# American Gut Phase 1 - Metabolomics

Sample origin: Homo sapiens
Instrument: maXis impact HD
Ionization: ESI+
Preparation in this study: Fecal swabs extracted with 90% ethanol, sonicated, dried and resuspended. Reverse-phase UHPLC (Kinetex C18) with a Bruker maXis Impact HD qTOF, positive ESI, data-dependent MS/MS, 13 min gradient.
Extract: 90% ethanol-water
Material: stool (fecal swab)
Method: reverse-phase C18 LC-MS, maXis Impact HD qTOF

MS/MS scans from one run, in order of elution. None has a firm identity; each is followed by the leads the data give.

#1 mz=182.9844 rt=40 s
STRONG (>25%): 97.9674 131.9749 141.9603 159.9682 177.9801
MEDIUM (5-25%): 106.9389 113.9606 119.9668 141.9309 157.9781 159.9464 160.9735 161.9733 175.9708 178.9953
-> Reads as inorganic or metal-containing ion.

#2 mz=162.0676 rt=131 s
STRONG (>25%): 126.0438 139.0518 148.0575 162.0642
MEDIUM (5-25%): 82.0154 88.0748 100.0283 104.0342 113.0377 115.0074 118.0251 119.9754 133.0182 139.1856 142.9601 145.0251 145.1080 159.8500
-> Low-mass fragments fit 88.0748 C4H10NO+.

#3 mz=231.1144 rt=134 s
STRONG (>25%): 158.0965 [C11H12N+ (loss of C2H3NO2)] 231.1124 [precursor]
MEDIUM (5-25%): 125.0971 130.0637 143.0754 146.0592 [C9H8NO+ (loss of C4H7NO)] 147.0633 148.0863 154.0632 155.0648 159.1028 167.0714 168.0804 [C12H10N+ (loss of CH5NO2)] 170.0572 188.0715 189.0784 214.0790 222.9607
-> [M+H]+ of C13H14N2O2, probably Tetrahydroharman-3-carboxylic acid, CC1NC(C(=O)O)Cc2c1[nH]c1ccccc21.
Candidates for C13H14N2O2 [M+H]+, with the chance of each: Tetrahydroharman-3-carboxylic acid, CC1NC(C(=O)O)Cc2c1[nH]c1ccccc21 (80%); other (20%)

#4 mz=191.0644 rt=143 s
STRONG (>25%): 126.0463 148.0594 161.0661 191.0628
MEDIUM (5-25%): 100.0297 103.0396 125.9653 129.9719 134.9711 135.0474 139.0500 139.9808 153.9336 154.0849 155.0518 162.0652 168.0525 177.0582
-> Neutral losses: HNCO to 148.0594.

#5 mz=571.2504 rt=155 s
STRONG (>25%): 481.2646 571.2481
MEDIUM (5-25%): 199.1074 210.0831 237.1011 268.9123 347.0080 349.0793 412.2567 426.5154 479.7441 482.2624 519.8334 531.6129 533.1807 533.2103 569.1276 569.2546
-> Tentative composition C29H40NaO10+. A better scan would help confirm this.

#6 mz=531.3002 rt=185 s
STRONG (>25%): 89.0597 [C4H9O2+] 117.0552 [C5H9O3+] 131.0694 [C6H11O3+] 133.0847 177.1133 205.1070 [C9H17O5+] 221.1392 [C10H21O5+] 503.3055 [C22H47O12+ (loss of CO)] 531.3027 [precursor]
MEDIUM (5-25%): 147.1019 [C7H15O3+] 161.0795 [C7H13O4+] 175.0915 250.1387 265.1639 [C12H25O6+] 309.1820 311.1816 504.3296 523.2606
-> Tentative composition C23H47O13+.
Candidates for C23H46O13 [M+H]+, with the chance of each: O=C(O)CCOCCOCCOCCOCCOCCOCCOCCOCCOCCOCCO (29%); COC(=O)COCCOCCOCCOCCOCCOCCOCCOCCOCCOCCO (9%); CC(OCCOCCOCCOCCOCCOCCOCCOCCOCCOCCO)C(=O)O (8%); other (54%)

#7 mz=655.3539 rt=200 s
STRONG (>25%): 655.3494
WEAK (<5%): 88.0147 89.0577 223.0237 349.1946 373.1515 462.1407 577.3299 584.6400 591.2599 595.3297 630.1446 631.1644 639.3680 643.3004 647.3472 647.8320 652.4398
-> Tentative composition C28H56NaO15+. Another ion of the same compound would help confirm this.

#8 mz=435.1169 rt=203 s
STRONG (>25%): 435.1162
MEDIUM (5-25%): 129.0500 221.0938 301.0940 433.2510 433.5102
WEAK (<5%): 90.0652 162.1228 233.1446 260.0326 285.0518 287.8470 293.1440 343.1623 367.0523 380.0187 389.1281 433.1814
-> The ion is C21H20N2NaO7+. Another ion of the same compound would help confirm this.

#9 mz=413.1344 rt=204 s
STRONG (>25%): 192.0809 [C14H10N+] 220.0733 [C12H12O4+•] 237.1024 [C15H13N2O+] 395.1198
MEDIUM (5-25%): 190.0637 [C14H8N+] 191.0740 193.0889 194.0952 [C14H12N+] 201.1109 221.0810 [C12H13O4+] 238.0832 279.1119 [C17H15N2O2+] 303.1156 395.2336 396.1301 413.1392
WEAK (<5%): 89.0605 [C4H9O2+] 238.1062
-> [M+H]+ of C21H20N2O7; best candidate, uncertain: carbamazepine N-glucuronide, O=C(O)C1OC(NC(=O)N2c3ccccc3C=Cc3ccccc32)C(O)C(O)C1O.
Candidates for C21H20N2O7 [M+H]+, with the chance of each: carbamazepine N-glucuronide, O=C(O)C1OC(NC(=O)N2c3ccccc3C=Cc3ccccc32)C(O)C(O)C1O (52%); O=C(O)C1OC(O)C(NC(=O)N2c3ccccc3C=Cc3ccccc32)C(O)C1O (in silico) (3%); other (45%)

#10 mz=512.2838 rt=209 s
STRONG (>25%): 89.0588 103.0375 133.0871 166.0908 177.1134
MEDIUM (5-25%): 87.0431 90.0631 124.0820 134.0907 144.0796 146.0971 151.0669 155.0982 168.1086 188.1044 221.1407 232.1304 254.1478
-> Low-mass fragments fit 146.0971 C10H12N+, 89.0588 C4H9O2+, 87.0431 C4H7O2+.

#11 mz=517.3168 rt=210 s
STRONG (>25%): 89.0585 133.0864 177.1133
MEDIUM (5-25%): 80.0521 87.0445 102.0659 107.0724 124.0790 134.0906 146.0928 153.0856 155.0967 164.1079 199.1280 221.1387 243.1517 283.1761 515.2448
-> Low-mass fragments fit 89.0585 C4H9O2+, 87.0445 C4H7O2+.

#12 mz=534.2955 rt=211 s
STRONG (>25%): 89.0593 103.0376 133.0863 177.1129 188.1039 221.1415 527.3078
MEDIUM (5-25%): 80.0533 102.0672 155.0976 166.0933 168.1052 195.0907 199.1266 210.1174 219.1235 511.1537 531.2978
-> Low-mass fragments fit 89.0593 C4H9O2+.

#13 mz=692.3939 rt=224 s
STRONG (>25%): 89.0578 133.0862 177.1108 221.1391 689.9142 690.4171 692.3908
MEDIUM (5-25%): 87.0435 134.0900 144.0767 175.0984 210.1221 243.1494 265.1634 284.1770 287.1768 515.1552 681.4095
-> Low-mass fragments fit 87.0435 C4H7O2+.

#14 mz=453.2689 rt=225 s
STRONG (>25%): 215.1276 [C11H19O4+] 435.2607 [C21H39O9+ (loss of H2O)]
MEDIUM (5-25%): 80.0519 81.0583 87.0441 [C4H7O2+] 89.0579 133.0883 140.0747 185.1306 198.1475 210.1150 216.1325 241.0218 259.1548 [C13H23O5+] 347.2115 391.2370 436.2573 453.2733 [precursor]
-> Ion C21H41O10+, likely [M+H]+ of C21H40O10; structure open. A better scan would help confirm this.
Candidates for C21H40O10 [M+H]+, with the chance of each: O=C(O)CCCCCCCC(=O)OCCOCCOCCOCCOCCOCCO (in silico) (15%); other (85%)

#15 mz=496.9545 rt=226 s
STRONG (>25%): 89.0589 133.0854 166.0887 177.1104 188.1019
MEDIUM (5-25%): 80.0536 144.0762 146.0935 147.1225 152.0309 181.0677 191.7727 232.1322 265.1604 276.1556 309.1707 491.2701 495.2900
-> Low-mass fragments fit 144.0762 C5H10N3O2+, 89.0589 C4H9O2+.

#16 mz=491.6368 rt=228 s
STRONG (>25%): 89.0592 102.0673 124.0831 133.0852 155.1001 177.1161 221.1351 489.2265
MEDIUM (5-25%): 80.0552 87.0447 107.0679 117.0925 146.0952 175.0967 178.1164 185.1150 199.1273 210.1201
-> Low-mass fragments fit 89.0592 C4H9O2+, 87.0447 C4H7O2+.

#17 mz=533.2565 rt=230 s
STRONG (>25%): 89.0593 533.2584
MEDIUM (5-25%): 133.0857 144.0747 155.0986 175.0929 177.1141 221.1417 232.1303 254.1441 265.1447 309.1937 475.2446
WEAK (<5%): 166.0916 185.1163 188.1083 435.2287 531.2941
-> Low-mass fragments fit 89.0593 C4H9O2+.

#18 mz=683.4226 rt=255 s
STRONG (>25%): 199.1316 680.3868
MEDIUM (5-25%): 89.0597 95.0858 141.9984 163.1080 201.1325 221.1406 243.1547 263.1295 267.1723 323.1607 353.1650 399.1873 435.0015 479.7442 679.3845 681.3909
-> Low-mass fragments fit 95.0858 C7H11+, 89.0597 C4H9O2+.

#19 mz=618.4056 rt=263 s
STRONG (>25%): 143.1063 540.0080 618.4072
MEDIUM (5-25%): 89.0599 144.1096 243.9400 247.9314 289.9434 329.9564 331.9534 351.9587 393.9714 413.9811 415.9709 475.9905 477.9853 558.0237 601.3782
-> Ion C28H60NO13+, likely [M+NH4]+ of C28H56O13; structure open. Much of the strong signal is not assigned to this ion.

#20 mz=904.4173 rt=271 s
STRONG (>25%): 133.0877 193.0498 [C10H9O4+] 237.0791 [C15H11NO2+•] 385.0916 [C20H17O8+] 429.1183 [C22H21O9+] 430.1240 467.2473 [C21H39O11+] 473.1398 518.1680 [C18H32NO16+] 675.0563 888.4006 [C42H64O20+•] 904.4210 [precursor]
MEDIUM (5-25%): 135.0689 283.1784 [C15H25NO4+•] 359.0804 [C11H19O13+] 386.1078 [C16H20NO10+] 429.2906 675.6687
-> Tentative composition C42H66NO20+.

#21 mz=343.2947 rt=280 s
STRONG (>25%): 240.2322 [C15H30NO+]
MEDIUM (5-25%): 95.0836 241.2373 246.1282 323.1691 323.2377 341.1158 343.2967 [precursor]
WEAK (<5%): 89.0568 97.0684 109.1009 [C8H13+] 121.0164 151.0715 183.1820 188.9211 200.9998 258.0749 276.9972
-> The ion is C19H39N2O3+. Class: Carboxylic acids and derivatives. A better scan would help confirm this.

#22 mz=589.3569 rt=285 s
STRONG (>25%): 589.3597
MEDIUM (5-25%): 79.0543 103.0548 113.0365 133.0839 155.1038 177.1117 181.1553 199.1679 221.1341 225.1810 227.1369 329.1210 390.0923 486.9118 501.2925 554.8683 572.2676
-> Low-mass fragments fit 103.0548 C8H7+, 79.0543 C6H7+.

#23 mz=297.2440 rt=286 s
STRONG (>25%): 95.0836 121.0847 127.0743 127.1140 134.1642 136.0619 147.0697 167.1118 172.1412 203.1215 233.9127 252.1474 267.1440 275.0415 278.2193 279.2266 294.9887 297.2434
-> Tentative composition C18H33O3+. A better scan would help confirm this. Much of the strong signal is not assigned to this ion.

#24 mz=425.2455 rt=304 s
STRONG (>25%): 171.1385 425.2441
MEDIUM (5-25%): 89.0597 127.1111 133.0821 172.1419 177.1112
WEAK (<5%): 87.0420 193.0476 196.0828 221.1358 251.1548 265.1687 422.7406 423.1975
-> Low-mass fragments fit 171.1385 C10H19O2+, 89.0597 C4H9O2+.

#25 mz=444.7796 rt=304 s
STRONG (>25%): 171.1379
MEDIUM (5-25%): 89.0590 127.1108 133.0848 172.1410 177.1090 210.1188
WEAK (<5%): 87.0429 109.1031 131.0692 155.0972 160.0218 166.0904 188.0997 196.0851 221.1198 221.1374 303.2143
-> Low-mass fragments fit 171.1379 C10H19O2+, 89.0590 C4H9O2+.
